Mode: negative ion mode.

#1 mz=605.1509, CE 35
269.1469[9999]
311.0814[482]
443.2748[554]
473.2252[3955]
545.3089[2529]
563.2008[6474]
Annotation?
The ion is C28H29O15-. A better scan would help confirm this. Some main peaks are unassigned, so the spectrum may be mixed. Observed at 96.6 min.

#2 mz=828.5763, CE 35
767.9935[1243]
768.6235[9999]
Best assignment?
Best ion formula, uncertain: C45H83NO10P-. Some main peaks are unassigned, so the spectrum may be mixed. Observed at 96.5 min.

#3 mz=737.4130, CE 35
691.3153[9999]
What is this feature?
Best ion formula, uncertain: C39H61O13-. Another ion of the same compound would help confirm this. Some main peaks are unassigned, so the spectrum may be mixed. Observed at 96.2 min.

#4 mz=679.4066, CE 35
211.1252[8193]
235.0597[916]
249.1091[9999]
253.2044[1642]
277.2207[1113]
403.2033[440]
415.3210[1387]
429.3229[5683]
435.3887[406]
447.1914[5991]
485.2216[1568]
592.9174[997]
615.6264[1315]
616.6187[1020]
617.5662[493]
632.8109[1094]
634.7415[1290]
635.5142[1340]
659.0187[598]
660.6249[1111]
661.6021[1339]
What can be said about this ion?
Best ion formula, uncertain: C37H59O11-. Another ion of the same compound would help confirm this. Some main peaks are unassigned, so the spectrum may be mixed. Observed at 96.2 min.

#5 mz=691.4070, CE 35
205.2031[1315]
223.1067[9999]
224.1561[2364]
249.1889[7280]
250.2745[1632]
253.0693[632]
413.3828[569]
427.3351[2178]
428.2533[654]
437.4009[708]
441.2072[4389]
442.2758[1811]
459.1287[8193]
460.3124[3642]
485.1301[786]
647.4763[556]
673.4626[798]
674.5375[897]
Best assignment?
Best ion formula, uncertain: C38H59O11-. A better scan would help confirm this. Some main peaks are unassigned, so the spectrum may be mixed. Observed at 96.0 min.

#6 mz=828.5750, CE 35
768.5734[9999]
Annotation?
Best ion formula, uncertain: C45H83NO10P-. Observed at 96.4 min.

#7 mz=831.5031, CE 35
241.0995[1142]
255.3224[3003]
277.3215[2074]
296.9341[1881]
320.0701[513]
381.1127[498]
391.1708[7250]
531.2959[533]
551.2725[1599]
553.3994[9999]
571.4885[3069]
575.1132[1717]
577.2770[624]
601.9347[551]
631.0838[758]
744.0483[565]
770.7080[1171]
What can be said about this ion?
Best ion formula, uncertain: C43H76O13P-. Observed at 95.9 min.

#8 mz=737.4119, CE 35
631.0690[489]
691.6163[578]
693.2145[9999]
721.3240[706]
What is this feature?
Best ion formula, uncertain: C39H61O13-. Another ion of the same compound would help confirm this. Some main peaks are unassigned, so the spectrum may be mixed. Observed at 96.1 min.

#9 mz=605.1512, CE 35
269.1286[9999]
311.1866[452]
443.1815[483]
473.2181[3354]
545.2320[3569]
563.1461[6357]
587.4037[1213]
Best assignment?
The ion is C28H29O15-. A better scan would help confirm this. Some main peaks are unassigned, so the spectrum may be mixed. Observed at 96.4 min.

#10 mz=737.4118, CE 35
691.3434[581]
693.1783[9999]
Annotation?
Best ion formula, uncertain: C39H61O13-. Another ion of the same compound would help confirm this. Some main peaks are unassigned, so the spectrum may be mixed. Observed at 96.0 min.

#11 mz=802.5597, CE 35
742.4742[4284]
743.4860[9999] C40H72O10P- loss of C3H9N
What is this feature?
Best ion formula, uncertain: C43H81NO10P-. Class: Glycerophospholipids. Confidence 0.89. Observed at 95.5 min.

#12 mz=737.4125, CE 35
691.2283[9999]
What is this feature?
Best ion formula, uncertain: C39H61O13-. Another ion of the same compound would help confirm this. Some main peaks are unassigned, so the spectrum may be mixed. Observed at 96.2 min.

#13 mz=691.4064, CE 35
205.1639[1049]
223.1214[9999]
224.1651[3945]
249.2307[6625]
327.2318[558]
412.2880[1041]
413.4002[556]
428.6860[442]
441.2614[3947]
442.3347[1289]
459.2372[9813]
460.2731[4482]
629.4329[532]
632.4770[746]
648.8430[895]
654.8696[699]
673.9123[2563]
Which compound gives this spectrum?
Best ion formula, uncertain: C38H59O11-. A better scan would help confirm this. Some main peaks are unassigned, so the spectrum may be mixed. Observed at 96.1 min.

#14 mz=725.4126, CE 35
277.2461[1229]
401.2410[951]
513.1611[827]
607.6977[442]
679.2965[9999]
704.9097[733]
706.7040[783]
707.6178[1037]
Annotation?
Best ion formula, uncertain: C38H61O13-. A better scan would help confirm this. Some main peaks are unassigned, so the spectrum may be mixed. Observed at 96.6 min.

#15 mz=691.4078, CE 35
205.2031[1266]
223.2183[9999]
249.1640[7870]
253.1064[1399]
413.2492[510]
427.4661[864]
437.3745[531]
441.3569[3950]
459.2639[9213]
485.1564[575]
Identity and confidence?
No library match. Candidate ion formulas, none certain: C39H55N4O7- (score 0.08, explains 78%). Observed at 95.9 min.

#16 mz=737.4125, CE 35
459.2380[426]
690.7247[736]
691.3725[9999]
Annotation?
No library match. Candidate ion formulas, none certain: C40H57N4O9- (score 0.10, explains 62%). Losses from the precursor: C2H6O to 691.3725. Observed at 95.7 min.

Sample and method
Listed for the study as a whole: Petroselinum crispum, blank sample
MS platform: LTQ-FT (Thermo Fisher Scientific)
This injection: treatment: greenhouse grown, 34S labeled; organism: Petroselinum crispum; tissue: shoot
Dataset: LC-MS analysis of parsley
Accession: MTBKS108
